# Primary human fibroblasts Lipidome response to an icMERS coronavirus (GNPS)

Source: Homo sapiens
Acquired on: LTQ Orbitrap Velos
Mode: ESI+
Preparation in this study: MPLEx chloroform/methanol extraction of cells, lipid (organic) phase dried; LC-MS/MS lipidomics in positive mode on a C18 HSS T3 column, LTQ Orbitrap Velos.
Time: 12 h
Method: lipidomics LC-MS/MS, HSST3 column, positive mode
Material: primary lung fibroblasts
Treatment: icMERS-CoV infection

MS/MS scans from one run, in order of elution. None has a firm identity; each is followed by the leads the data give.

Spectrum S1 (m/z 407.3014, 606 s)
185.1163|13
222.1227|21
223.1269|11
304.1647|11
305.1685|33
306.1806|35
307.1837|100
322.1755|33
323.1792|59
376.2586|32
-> Mass differences fit CH5N to 376.2586.

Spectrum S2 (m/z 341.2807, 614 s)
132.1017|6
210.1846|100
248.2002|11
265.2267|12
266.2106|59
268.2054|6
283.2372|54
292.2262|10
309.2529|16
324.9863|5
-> Mass differences fit CH4O to 309.2529. Ranked ion formulas (unconfirmed): C19H37N2O3+ (score 0.14, explains 85%).

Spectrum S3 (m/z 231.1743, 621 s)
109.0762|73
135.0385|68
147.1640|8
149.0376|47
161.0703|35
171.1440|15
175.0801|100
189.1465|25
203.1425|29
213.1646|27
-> Composition C16H23O+; not identified further. This scan alone may not settle the call. Some main peaks are unassigned, so the spectrum may be mixed.

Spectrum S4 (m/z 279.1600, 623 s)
95.0855|67 [C7H11+]
109.1009|88 [C8H13+]
121.1008|78 [C9H13+]
123.0801|59 [C8H11O+]
123.1165|76 [C9H15+]
137.0956|68 [C9H13O+]
149.0227|100 [C8H5O3+]
149.0594|67 [C9H9O2+]
233.1163|73 [C14H17O3+ loss of C2H6O]
261.1830|80
-> Likely formula C16H22O4 ([M+H]+, ion C16H23O4+). This scan alone may not settle the call. (p = 0.79).
Possible structures for C16H22O4 [M+H]+ (probability): Dibutyl phthalate, CCCCOC(=O)c1ccccc1C(=O)OCCCC, p=0.19; Octyl hydrogen phthalate, CCCCCCCCOC(=O)c1ccccc1C(=O)O, p=0.03; something else, p=0.78

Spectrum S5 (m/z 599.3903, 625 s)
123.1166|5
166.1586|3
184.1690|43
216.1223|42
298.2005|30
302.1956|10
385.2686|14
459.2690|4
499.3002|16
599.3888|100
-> Small ions: 166.1586 C11H20N+, 123.1166 C9H15+.

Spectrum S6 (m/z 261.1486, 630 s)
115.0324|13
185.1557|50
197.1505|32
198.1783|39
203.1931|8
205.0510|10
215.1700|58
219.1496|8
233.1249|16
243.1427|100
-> Composition C16H21O3+; not identified further. This scan alone may not settle the call. Some main peaks are unassigned, so the spectrum may be mixed.

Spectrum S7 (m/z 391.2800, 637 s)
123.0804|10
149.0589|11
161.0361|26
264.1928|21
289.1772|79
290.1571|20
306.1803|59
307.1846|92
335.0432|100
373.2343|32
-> Unknown.

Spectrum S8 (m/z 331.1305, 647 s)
101.0595|7 [C5H9O2+]
149.0593|7 [C9H9O2+]
175.0149|64 [C6H8O4P+]
227.0459|6 [C10H12O4P+]
231.0772|20 [C10H16O4P+]
275.0673|18 [C11H16O6P+ loss of C4H8]
331.1296|100 [precursor]
-> Ion formula probably C15H24O6P+. (p = 0.50).
Possible structures for C15H23O6P [M+H]+ (probability): CCCCOP(=O)(OCC1(CO)COC1)Oc1ccccc1 (in silico), p=0.15; something else, p=0.85

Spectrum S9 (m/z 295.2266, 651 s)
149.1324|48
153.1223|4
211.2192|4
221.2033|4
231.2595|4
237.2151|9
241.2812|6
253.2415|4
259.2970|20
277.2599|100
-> Composition C18H31O3+; not identified further. This scan alone may not settle the call. Some main peaks are unassigned, so the spectrum may be mixed.

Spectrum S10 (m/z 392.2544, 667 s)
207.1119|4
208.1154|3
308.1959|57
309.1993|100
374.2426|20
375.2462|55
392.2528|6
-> Composition C21H34N3O4+; not identified further. This scan alone may not settle the call. Some main peaks are unassigned, so the spectrum may be mixed.

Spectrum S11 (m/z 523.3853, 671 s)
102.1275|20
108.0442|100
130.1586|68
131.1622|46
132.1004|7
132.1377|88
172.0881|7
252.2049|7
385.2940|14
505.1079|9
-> Small ions: 132.1377 C7H18NO+, 130.1586 C8H20N+, 102.1275 C6H16N+.

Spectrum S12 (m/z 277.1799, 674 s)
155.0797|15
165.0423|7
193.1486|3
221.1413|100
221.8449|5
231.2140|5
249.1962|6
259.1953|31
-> Composition C17H25O3+; not identified further. This scan alone may not settle the call. Some main peaks are unassigned, so the spectrum may be mixed.

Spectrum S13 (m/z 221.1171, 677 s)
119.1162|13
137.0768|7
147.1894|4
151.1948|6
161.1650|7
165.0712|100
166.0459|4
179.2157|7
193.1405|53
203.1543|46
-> Ion formula probably C13H17O3+.

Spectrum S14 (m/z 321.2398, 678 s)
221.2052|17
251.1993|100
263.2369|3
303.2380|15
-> Ranked ion formulas (unconfirmed): C20H33O3+ (score 0.27, explains 41%).

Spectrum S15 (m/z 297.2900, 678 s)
99.0916|29 [C5H11N2+]
109.1010|6 [C8H13+]
123.1166|7 [C9H15+]
140.1431|28 [C9H18N+]
149.1320|4 [C11H17+]
155.1538|7 [C9H19N2+]
175.0748|7
233.2256|4 [C17H29+ loss of CH8N2O]
279.2311|27
297.2892|100 [precursor]
-> Likely formula C18H36N2O ([M+H]+, ion C18H37N2O+). (p = 0.82).
Possible structures for C18H36N2O [M+H]+ (probability): N-(2,2,6,6-tetramethylpiperidin-4-yl)nonanamide, CCCCCCCCC(=O)NC1CC(C)(C)NC(C)(C)C1, p=0.16; CC1(C)CC(OC2CC(C)(C)NC(C)(C)C2)CC(C)(C)N1, p=0.14; CC1(C)CCCC(C)(C)N1N1C(C)(C)CC(O)CC1(C)C, p=0.10; something else, p=0.60

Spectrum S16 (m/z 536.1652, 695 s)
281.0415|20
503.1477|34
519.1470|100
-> Likely siloxane background ion. This scan alone may not settle the call. (p = 0.93)

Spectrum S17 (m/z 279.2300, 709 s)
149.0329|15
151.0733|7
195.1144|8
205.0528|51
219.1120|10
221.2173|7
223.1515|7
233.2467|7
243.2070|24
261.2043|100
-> Composition C18H31O2+; not identified further. This scan alone may not settle the call. Some main peaks are unassigned, so the spectrum may be mixed.

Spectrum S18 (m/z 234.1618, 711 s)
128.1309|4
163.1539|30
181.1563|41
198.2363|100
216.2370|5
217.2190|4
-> Ion formula probably C12H25ClNO+. This scan alone may not settle the call. Some main peaks are unassigned, so the spectrum may be mixed.

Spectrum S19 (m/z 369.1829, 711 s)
128.1432|14 [C8H18N+]
135.0800|13 [C9H11O+]
149.0594|17 [C9H9O2+]
175.0150|19
196.1687|39
213.1955|21
256.1508|24
257.0564|37 [C13H9N2O4+]
313.1191|100 [C17H17N2O4+ loss of C4H8]
327.0773|68
-> Ion formula probably C21H25N2O4+. This scan alone may not settle the call. (p = 0.52)

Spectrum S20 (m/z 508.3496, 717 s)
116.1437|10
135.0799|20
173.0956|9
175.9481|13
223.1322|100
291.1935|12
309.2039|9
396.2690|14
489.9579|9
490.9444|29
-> Small ions: 116.1437 C7H18N+.

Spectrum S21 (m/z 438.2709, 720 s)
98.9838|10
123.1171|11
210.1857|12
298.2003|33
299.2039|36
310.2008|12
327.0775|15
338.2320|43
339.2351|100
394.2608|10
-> Small ions: 123.1171 C9H15+.

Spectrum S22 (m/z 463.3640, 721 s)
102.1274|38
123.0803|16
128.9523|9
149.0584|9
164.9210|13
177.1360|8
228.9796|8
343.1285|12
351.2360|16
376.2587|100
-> Small ions: 102.1274 C6H16N+. Ranked ion formulas (unconfirmed): C26H47N4O3+ (score 0.11, explains 55%).

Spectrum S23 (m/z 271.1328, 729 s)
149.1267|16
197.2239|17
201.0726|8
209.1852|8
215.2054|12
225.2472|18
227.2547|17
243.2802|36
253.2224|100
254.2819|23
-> Composition C17H19O3+; not identified further. This scan alone may not settle the call.

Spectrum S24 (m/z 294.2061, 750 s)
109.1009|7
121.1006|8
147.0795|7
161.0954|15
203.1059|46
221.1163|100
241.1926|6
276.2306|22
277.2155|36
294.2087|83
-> Small ions: 121.1006 C9H13+, 109.1009 C8H13+.

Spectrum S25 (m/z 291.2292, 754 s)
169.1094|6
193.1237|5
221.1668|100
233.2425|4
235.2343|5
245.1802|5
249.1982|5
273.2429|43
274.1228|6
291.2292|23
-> Composition C17H32NaO2+; not identified further. Another ion of the same compound would help confirm this. Some main peaks are unassigned, so the spectrum may be mixed.

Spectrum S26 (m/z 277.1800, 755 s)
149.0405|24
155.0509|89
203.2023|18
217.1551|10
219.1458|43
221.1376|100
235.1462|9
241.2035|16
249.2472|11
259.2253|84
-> Composition C17H25O3+; not identified further. This scan alone may not settle the call. Some main peaks are unassigned, so the spectrum may be mixed.

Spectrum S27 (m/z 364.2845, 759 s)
123.1165|43 [C9H15+]
140.1423|14 [C9H18N+]
149.0592|43 [C9H9O2+]
229.1425|33
272.1761|15
273.1828|64
290.2106|100 [C18H28NO2+ loss of C4H10O]
291.2135|38
329.2448|20 [C22H33O2+ loss of H2O + NH3]
347.2559|38 [C22H35O3+ loss of NH3]
-> Ion formula probably C22H38NO3+. This scan alone may not settle the call. (p = 0.90)

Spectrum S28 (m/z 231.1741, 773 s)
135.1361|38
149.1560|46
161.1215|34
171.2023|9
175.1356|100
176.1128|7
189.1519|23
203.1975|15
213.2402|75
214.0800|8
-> Composition C16H23O+; not identified further. This scan alone may not settle the call. Some main peaks are unassigned, so the spectrum may be mixed.

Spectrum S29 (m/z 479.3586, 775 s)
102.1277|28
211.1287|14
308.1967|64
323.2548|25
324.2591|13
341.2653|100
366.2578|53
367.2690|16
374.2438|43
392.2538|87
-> Small ions: 102.1277 C6H16N+.

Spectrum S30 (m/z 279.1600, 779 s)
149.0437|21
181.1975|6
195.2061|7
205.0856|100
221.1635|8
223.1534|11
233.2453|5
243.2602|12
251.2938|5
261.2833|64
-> Composition C16H23O4+; not identified further. This scan alone may not settle the call.

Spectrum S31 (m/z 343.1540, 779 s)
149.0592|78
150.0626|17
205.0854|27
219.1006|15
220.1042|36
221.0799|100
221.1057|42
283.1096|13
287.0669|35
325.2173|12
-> Probably not a sample metabolite as such: calcium adduct ion, CaC14H27N2O5+. (p = 0.51)

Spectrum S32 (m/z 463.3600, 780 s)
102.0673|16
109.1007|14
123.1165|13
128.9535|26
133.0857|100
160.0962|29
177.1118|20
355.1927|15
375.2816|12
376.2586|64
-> Small ions: 123.1165 C9H15+, 109.1007 C8H13+.

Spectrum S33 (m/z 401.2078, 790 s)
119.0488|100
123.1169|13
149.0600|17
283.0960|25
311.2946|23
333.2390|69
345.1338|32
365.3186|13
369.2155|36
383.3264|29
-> Small ions: 123.1169 C9H15+.

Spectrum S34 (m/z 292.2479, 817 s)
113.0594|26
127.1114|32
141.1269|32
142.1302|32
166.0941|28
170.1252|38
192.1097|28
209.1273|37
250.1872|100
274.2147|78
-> Not annotated.
